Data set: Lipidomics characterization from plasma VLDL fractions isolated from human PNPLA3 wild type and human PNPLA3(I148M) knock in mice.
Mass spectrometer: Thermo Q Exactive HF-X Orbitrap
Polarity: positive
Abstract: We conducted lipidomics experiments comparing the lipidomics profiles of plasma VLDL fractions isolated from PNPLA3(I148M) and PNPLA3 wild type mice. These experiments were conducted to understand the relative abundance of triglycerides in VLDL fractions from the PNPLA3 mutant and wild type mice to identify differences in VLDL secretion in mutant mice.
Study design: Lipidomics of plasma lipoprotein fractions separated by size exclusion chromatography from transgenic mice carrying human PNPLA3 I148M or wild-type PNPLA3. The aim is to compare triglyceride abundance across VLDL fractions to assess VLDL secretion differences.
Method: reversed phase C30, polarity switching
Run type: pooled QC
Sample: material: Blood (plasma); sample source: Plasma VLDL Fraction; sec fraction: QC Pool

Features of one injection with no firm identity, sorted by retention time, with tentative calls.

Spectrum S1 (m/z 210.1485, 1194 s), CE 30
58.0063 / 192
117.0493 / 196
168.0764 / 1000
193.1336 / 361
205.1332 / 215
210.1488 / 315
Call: Ion formula probably C12H20NO2+. The spectrum may be mixed.

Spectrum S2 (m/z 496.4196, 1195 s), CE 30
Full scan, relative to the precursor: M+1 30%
69.0705 / 72 "C5H9+"
71.0859 / 102 "C5H11+"
82.9944 / 66
87.0446 / 65 "C4H7O2+"
89.0600 / 1000
133.0857 / 447
177.1119 / 143
183.0950 / 73
283.1751 / 88 "C12H27O7+"
373.1374 / 73
385.0907 / 75
Call: Likely formula C26H54O7 ([M+NH4]+, ion C26H58NO7+).
Ranked candidates for C26H54O7 [M+NH4]+: 0.30 3,6,9,12,15,18-Hexaoxadotriacontan-1-ol, CCCCCCCCCCCCCCOCCOCCOCCOCCOCCOCCO; 0.07 CCCCCCCCCCCCC(C)OCCOCCOCCOCCOCCOCCO (in silico); 0.63 other

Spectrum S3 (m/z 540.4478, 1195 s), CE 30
69.0346 / 110
89.0600 / 933
97.1013 / 146 "C7H13+"
124.9594 / 141
133.0857 / 1000
135.9241 / 121
144.0898 / 125
177.1118 / 207
195.2283 / 134
358.7644 / 137
540.4467 / 453 "C28H62NO8+ precursor"
Call: [M+NH4]+ of C28H58O8; a weak lead is CCCCCCCCCCCCCCOCCOCCOCCOCCOCCOCCOCCO or something close to it. Likely class: Organooxygen compounds.
Ranked candidates for C28H58O8 [M+NH4]+: 0.34 CCCCCCCCCCCCCCOCCOCCOCCOCCOCCOCCOCCO; 0.66 other

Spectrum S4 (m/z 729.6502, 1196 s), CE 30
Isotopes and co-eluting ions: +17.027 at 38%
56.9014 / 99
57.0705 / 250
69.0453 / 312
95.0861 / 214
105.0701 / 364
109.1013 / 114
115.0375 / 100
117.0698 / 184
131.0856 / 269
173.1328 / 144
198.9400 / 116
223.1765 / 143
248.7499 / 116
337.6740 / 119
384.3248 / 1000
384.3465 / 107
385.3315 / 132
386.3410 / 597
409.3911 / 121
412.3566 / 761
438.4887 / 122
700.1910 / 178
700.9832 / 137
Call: Low-mass fragments fit 173.1328 C13H17+, 131.0856 C10H11+, 117.0698 C9H9+, 109.1013 C8H13+, 105.0701 C8H9+, 95.0861 C7H11+, 69.0453 C3H5N2+. Tentative formulas, best first: C46H85N2O4+, score 0.32.

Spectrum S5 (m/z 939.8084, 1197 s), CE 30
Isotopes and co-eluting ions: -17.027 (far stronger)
81.0703 / 61 "C6H9+"
83.0607 / 166 "C4H7N2+"
85.0764 / 1000 "C4H9N2+"
97.1014 / 42 "C7H13+"
384.3253 / 159
Call: Ion formula probably C59H107N2O6+. Another ion of the same compound would help confirm this.

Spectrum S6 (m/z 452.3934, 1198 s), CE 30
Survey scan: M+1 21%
57.0704 / 57 "C4H9+"
81.0702 / 53 "C6H9+"
89.0601 / 1000
119.1338 / 53
133.0858 / 719
145.1222 / 69 "C8H17O2+"
163.1325 / 173 "C8H19O3+"
177.1119 / 91
208.1753 / 57
239.1481 / 213
246.1380 / 52
418.2936 / 51
Call: [M+NH4]+ of C24H50O6; a weak lead is CCCCCCCCCCCCCCOCCOCCOCCOCCOCCO or something close to it. Likely class: Organooxygen compounds.
Ranked candidates for C24H50O6 [M+NH4]+: 0.42 CCCCCCCCCCCCCCOCCOCCOCCOCCOCCO; 0.58 other

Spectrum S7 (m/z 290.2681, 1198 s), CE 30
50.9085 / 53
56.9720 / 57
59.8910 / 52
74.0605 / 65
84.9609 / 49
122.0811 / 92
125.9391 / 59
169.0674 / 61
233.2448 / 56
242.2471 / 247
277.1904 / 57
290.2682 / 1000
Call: Ion formula probably C16H36NO3+. This spectrum alone may not be enough to confirm it.

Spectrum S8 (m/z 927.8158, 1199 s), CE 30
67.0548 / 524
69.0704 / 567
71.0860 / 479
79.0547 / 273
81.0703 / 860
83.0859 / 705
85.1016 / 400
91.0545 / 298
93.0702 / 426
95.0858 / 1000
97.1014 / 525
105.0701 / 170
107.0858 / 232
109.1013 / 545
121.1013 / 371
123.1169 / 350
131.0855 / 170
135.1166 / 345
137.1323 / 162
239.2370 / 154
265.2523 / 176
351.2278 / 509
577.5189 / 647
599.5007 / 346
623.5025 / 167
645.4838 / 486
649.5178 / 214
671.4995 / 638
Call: Low-mass fragments fit 137.1323 C10H17+, 135.1166 C10H15+, 131.0855 C10H11+, 123.1169 C9H15+, 121.1013 C9H13+, 109.1013 C8H13+, 107.0858 C8H11+, 105.0701 C8H9+, 97.1014 C7H13+, 95.0858 C7H11+, 93.0702 C7H9+, 91.0545 C7H7+, 85.1016 C6H13+, 83.0859 C6H11+, 81.0703 C6H9+, 79.0547 C6H7+, 71.0860 C5H11+, 69.0704 C5H9+, 67.0548 C5H7+. The spectrum may be mixed.

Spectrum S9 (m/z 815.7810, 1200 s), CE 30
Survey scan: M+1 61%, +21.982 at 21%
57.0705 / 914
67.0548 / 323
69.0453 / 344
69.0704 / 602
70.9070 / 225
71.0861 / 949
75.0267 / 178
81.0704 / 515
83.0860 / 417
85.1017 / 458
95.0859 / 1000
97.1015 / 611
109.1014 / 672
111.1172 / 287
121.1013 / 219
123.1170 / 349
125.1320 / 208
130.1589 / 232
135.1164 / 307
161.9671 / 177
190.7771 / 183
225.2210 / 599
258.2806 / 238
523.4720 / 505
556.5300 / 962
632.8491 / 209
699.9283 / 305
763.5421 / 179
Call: Low-mass fragments fit 130.1589 C8H20N+, 123.1170 C9H15+, 121.1013 C9H13+, 111.1172 C8H15+, 109.1014 C8H13+, 97.1015 C7H13+, 95.0859 C7H11+, 85.1017 C6H13+, 83.0860 C6H11+, 81.0704 C6H9+, 71.0861 C5H11+, 69.0704 C5H9+, 69.0453 C3H5N2+, 67.0548 C5H7+.

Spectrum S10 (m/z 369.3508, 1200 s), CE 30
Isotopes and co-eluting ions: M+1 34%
57.0706 / 177 "C4H9+"
69.0704 / 210 "C5H9+"
77.8966 / 161
81.0704 / 515 "C6H9+"
83.0859 / 273 "C6H11+"
95.0859 / 403 "C7H11+"
109.1013 / 652 "C8H13+"
123.1169 / 286 "C9H15+"
128.1434 / 253
130.0060 / 168
133.1011 / 246 "C10H13+"
135.1168 / 618 "C10H15+"
147.1168 / 849 "C11H15+"
147.1228 / 138
149.1325 / 220 "C11H17+"
161.1321 / 895 "C12H17+"
175.1481 / 421 "C13H19+"
189.1640 / 254 "C14H21+"
201.1629 / 207
211.7699 / 458
211.7825 / 1000
213.1955 / 189
215.1793 / 359 "C16H23+"
229.1947 / 219 "C17H25+"
243.2104 / 275 "C18H27+"
289.7363 / 143
369.3504 / 767 "C27H45+ precursor"
Call: The ion is C27H45+. Likely class: Steroids and steroid derivatives.

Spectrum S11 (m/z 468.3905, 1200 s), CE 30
59.9731 / 68
69.9006 / 60
83.0606 / 88
89.0601 / 670
95.0860 / 86 "C7H11+"
119.0292 / 62
133.0854 / 311
154.9638 / 63
177.1120 / 120
196.8207 / 66
210.2329 / 1000
253.8074 / 67
259.9695 / 63
377.6902 / 67
403.6668 / 78
420.8864 / 73
Call: Ion formula probably C24H54NO7+. A better scan would help confirm this.
Ranked candidates for C24H50O7 [M+NH4]+: 0.33 Hexaethylene glycol monododecyl ether, CCCCCCCCCCCCOCCOCCOCCOCCOCCOCCO; 0.67 other

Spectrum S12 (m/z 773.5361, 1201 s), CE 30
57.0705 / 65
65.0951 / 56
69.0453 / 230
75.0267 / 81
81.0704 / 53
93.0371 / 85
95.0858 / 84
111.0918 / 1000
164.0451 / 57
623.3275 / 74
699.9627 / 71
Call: Low-mass fragments fit 164.0451 C7H6N3O2+, 111.0918 C6H11N2+, 95.0858 C7H11+, 81.0704 C6H9+.

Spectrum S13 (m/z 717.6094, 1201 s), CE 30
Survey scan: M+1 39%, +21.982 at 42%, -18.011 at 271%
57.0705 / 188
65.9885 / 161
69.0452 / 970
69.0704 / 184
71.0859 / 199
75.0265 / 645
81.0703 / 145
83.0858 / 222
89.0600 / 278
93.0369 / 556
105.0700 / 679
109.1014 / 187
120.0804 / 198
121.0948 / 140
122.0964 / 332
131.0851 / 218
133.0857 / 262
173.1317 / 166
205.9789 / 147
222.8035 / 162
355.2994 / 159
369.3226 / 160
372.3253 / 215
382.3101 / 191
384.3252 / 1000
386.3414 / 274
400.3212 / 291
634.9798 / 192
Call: Low-mass fragments fit 133.0857 C6H13O3+, 122.0964 C8H12N+, 120.0804 C8H10N+, 109.1014 C8H13+, 105.0700 C8H9+, 89.0600 C4H9O2+, 83.0858 C6H11+, 81.0703 C6H9+, 71.0859 C5H11+, 69.0704 C5H9+, 69.0452 C3H5N2+.

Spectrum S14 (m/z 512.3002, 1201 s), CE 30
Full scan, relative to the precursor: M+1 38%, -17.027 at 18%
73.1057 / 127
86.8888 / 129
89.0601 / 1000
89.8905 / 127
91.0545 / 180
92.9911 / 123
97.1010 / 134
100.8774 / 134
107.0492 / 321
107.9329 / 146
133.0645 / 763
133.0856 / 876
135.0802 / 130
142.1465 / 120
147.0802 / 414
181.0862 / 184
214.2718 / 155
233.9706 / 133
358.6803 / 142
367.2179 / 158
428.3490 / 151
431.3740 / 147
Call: Tentative formulas, best first: C30H42NO6+, score 0.68. Assuming C30H42NO6+: peaks explained: 181.0862 C10H13O3+, 147.0802 C10H11O+, 135.0802 C9H11O+, 133.0645 C9H9O+, 107.0492 C7H7O+, 97.1010 C7H13+, 91.0545 C7H7+.

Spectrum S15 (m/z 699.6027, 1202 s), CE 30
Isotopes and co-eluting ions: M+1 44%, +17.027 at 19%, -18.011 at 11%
62.0235 / 50 "CH4NO2+"
67.9480 / 49
85.1016 / 59 "C6H13+"
95.0858 / 75 "C7H11+"
105.0700 / 941 "C8H9+"
109.1015 / 77 "C8H13+"
113.0962 / 49 "C7H13O+"
117.0699 / 146 "C9H9+"
120.0808 / 49 "C8H10N+"
122.0964 / 431 "C8H12N+"
123.1168 / 58 "C9H15+"
131.0854 / 181 "C10H11+"
145.1008 / 74 "C11H13+"
157.1013 / 60 "C12H13+"
159.1166 / 55 "C12H15+"
200.1587 / 56
201.1635 / 50 "C15H21+"
237.1976 / 49
314.2730 / 52
355.2993 / 150 "C25H39O+"
358.3097 / 90
382.3092 / 60
384.3250 / 1000
400.3206 / 742 "C26H42NO2+"
400.3524 / 57
401.3519 / 97 "C26H45N2O+"
417.3466 / 347
538.1909 / 58
Call: Ion formula probably C44H79N2O4+.
Ranked candidates for C44H78N2O4 [M+H]+: 0.15 CCCCCCC(O)CC=CCCCCCCCC(=O)NCc1cccc(CNC(=O)CCCCCCCCCCC(O)CCCCCC)c1 (in silico); 0.85 other

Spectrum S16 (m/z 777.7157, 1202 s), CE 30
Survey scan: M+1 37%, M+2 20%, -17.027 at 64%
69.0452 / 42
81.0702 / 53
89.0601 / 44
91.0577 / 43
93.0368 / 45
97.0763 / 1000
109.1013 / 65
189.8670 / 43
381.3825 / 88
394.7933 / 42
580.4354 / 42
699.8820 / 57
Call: Low-mass fragments fit 109.1013 C8H13+, 97.0763 C5H9N2+, 81.0702 C6H9+.

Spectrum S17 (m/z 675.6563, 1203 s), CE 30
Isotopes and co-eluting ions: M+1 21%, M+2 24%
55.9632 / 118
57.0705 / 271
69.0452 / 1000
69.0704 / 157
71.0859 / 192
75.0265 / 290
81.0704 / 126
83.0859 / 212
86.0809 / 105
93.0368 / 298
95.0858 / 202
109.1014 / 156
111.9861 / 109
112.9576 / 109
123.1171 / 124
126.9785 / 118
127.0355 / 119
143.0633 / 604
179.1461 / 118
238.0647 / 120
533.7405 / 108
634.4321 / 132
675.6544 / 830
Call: Low-mass fragments fit 123.1171 C9H15+, 109.1014 C8H13+, 95.0858 C7H11+, 83.0859 C6H11+, 81.0704 C6H9+, 71.0859 C5H11+, 69.0704 C5H9+, 69.0452 C3H5N2+.

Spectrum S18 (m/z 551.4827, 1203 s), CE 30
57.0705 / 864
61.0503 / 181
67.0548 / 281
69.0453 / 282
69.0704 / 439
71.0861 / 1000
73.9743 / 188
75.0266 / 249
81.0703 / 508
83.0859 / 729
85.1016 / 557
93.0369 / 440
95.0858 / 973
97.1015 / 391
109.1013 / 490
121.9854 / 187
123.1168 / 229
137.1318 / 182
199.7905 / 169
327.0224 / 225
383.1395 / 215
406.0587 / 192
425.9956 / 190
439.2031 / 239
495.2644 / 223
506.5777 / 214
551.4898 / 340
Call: Low-mass fragments fit 123.1168 C9H15+, 109.1013 C8H13+, 97.1015 C7H13+, 95.0858 C7H11+, 85.1016 C6H13+, 83.0859 C6H11+, 81.0703 C6H9+, 71.0861 C5H11+, 69.0704 C5H9+, 69.0453 C3H5N2+, 67.0548 C5H7+. The spectrum may be mixed.

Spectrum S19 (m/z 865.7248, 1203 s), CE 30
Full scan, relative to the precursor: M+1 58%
61.9650 / 359
67.0548 / 657 "C5H7+"
81.0702 / 850 "C6H9+"
83.0859 / 752 "C6H11+"
85.1014 / 296 "C6H13+"
95.0857 / 1000 "C7H11+"
97.1013 / 431 "C7H13+"
109.1013 / 912 "C8H13+"
115.8908 / 325
137.1325 / 371 "C10H17+"
138.1040 / 339
185.7904 / 342
188.0266 / 401
195.9011 / 428
286.9817 / 419
562.2388 / 357
563.5010 / 787 "C34H68NaO4+"
671.6346 / 400 "C45H83O3+"
797.9518 / 438
865.7227 / 837 "C54H98NaO6+ precursor"
Call: Ion formula probably C54H98NaO6+.
